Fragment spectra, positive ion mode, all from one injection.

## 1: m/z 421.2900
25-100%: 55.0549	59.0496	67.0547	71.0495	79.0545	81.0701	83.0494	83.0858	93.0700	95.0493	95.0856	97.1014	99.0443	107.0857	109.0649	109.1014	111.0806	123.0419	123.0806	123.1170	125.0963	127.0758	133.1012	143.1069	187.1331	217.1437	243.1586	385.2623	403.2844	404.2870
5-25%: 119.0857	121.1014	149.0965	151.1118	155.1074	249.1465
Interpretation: By mass alone: 155.1074 C9H15O2+, 149.0965 C10H13O+, 143.1069 C8H15O2+, 133.1012 C10H13+, 127.0758 C7H11O2+, 123.1170 C9H15+, 121.1014 C9H13+, 119.0857 C9H11+, 109.1014 C8H13+, 107.0857 C8H11+, 99.0443 C5H7O2+, 97.1014 C7H13+, 95.0856 C7H11+, 95.0493 C6H7O+, 93.0700 C7H9+, 83.0858 C6H11+, 83.0494 C5H7O+, 81.0701 C6H9+, 79.0545 C6H7+, 71.0495 C4H7O+, 67.0547 C5H7+, 59.0496 C3H7O+, 55.0549 C4H7+. Observed at 3.2 min.

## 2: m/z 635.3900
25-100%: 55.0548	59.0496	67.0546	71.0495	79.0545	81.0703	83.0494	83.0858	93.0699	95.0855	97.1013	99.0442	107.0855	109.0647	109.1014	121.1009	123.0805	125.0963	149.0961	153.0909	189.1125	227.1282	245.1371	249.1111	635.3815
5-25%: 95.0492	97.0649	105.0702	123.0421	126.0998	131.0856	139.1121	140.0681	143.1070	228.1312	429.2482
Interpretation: By mass alone: 143.1070 C8H15O2+, 139.1121 C9H15O+, 131.0856 C10H11+, 121.1009 C9H13+, 109.1014 C8H13+, 107.0855 C8H11+, 105.0702 C8H9+, 97.1013 C7H13+, 95.0855 C7H11+, 93.0699 C7H9+, 83.0858 C6H11+, 83.0494 C5H7O+, 81.0703 C6H9+, 79.0545 C6H7+, 71.0495 C4H7O+, 67.0546 C5H7+, 59.0496 C3H7O+, 55.0548 C4H7+. Tentative formulas, best first: C34H55N2O9+ 0.10; C32H60O10P+ 0.09. Observed at 3.7 min.

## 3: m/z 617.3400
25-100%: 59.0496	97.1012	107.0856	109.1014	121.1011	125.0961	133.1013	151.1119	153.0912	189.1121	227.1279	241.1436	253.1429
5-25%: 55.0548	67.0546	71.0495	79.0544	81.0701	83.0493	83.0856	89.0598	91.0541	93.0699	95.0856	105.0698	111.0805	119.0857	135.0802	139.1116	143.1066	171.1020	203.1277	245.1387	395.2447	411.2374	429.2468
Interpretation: By mass alone: 171.1020 C9H15O3+, 133.1013 C10H13+, 121.1011 C9H13+, 119.0857 C9H11+, 109.1014 C8H13+, 107.0856 C8H11+, 105.0698 C8H9+, 97.1012 C7H13+, 95.0856 C7H11+, 93.0699 C7H9+, 91.0541 C7H7+, 89.0598 C4H9O2+, 83.0856 C6H11+, 83.0493 C5H7O+, 81.0701 C6H9+, 79.0544 C6H7+, 71.0495 C4H7O+, 67.0546 C5H7+, 59.0496 C3H7O+, 55.0548 C4H7+. Observed at 3.8 min.

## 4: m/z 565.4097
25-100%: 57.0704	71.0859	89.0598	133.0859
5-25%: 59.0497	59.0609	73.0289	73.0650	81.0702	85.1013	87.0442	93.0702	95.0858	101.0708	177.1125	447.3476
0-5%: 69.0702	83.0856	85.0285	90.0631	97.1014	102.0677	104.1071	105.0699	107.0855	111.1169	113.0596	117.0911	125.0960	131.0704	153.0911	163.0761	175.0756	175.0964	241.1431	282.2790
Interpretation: Tentative formulas, best first: C33H57O7+ 0.77. The first would be C33H56O7 as [M+H]+. Assuming C33H57O7+: main product ions: 447.3476 C28H47O4+, 175.0756 C11H11O2+, 97.1014 C7H13+, 95.0858 C7H11+, 93.0702 C7H9+, 87.0442 C4H7O2+, 85.1013 C6H13+, 81.0702 C6H9+, 73.0650 C4H9O+, 73.0289 C3H5O2+, 71.0859 C5H11+, 69.0702 C5H9+, 59.0497 C3H7O+, 57.0704 C4H9+. Observed at 4.9 min.

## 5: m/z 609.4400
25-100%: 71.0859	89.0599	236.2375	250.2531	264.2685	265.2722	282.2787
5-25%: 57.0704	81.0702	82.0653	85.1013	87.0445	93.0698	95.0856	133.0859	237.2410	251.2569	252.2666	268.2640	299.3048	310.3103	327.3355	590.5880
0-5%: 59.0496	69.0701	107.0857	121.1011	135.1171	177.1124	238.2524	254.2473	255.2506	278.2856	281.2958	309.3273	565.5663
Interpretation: By mass alone: 95.0856 C7H11+, 93.0698 C7H9+, 89.0599 C4H9O2+, 87.0445 C4H7O2+, 85.1013 C6H13+, 82.0653 C5H8N+, 81.0702 C6H9+, 71.0859 C5H11+, 57.0704 C4H9+. Possible markers: 89.0599 (polyethylene glycol unit). Observed at 5.7 min.

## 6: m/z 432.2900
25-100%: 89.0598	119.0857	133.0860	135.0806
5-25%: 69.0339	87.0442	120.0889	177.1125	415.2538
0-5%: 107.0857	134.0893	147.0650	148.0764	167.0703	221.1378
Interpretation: By mass alone: 119.0857 C9H11+, 89.0598 C4H9O2+, 87.0442 C4H7O2+, 69.0339 C4H5O+. Possible markers: 89.0598 (polyethylene glycol unit). Observed at 6.1 min.

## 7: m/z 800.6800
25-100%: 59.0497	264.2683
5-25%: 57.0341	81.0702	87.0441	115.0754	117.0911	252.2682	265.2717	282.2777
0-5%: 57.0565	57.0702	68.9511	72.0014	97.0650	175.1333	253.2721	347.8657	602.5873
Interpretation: By mass alone: 87.0441 C4H7O2+, 81.0702 C6H9+, 59.0497 C3H7O+, 57.0341 C3H5O+. Observed at 6.1 min.

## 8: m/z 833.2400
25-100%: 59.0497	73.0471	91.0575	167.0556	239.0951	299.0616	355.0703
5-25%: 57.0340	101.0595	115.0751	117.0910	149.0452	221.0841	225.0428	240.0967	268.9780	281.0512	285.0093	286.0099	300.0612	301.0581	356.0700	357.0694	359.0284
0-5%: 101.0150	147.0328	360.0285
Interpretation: Reads as siloxane background ion. Estimated probability 0.95. Observed at 6.3 min.

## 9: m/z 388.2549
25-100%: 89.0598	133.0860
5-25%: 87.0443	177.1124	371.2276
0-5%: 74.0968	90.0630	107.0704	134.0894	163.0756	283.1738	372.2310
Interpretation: Likely Octaethylene glycol, OCCOCCOCCOCCOCCOCCOCCOCCO (C16H34O9, [M+NH4]+). Estimated probability 0.90. Observed at 9.0 min.
Chance of each structure for C16H34O9 [M+NH4]+: Octaethylene glycol, OCCOCCOCCOCCOCCOCCOCCOCCO: 0.90; something else: 0.10
Peak formulas, by exact mass: 87.0443 C4H7O2+; 89.0598 C4H9O2+; 133.0860 C6H13O3+; 177.1124 C8H17O4+; 371.2276 C16H35O9+ (NH3 lost)

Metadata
Organism or sample type: Homo sapiens
MS platform: Q Exactive
Sample metadata: extract: ethanol-water (9:1); time: day 4; method: C18 reverse phase, positive ESI, Q Exactive; material: feces
Tags: SEED, untargeted metabolomics, fecal
